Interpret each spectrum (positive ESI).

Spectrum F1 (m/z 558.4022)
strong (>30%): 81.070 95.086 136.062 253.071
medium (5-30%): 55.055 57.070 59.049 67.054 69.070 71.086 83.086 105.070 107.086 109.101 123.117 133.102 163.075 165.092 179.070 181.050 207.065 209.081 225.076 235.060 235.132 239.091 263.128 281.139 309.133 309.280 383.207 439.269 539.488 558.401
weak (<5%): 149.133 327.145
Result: C30H56NO8+; most likely C30H52O8 as [M+NH4]+. No structure assigned. Elutes at 524 s.

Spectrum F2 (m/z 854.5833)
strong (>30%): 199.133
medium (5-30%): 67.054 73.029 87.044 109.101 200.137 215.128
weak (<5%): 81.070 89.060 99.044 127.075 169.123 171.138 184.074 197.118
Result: Fragments with one fitting formula: 109.101 C8H13+, 87.044 C4H7O2+, 73.029 C3H5O2+, 67.054 C5H7+. Elutes at 524 s.

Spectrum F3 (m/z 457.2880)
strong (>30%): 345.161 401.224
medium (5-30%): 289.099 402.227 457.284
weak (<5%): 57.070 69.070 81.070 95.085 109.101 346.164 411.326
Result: Ion formula probably C28H42O3P+. Elutes at 529 s.
Chance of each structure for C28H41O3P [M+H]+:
CC(C)(C)c1cc(C(C)(C)C)c2op(O)oc3c(C(C)(C)C)cc(C(C)(C)C)cc3c2c1 (0.27)
not listed (0.73)

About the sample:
MS platform: Q Exactive
This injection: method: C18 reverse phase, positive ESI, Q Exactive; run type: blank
Dataset: Chemical and Genetic Fungal Diversity
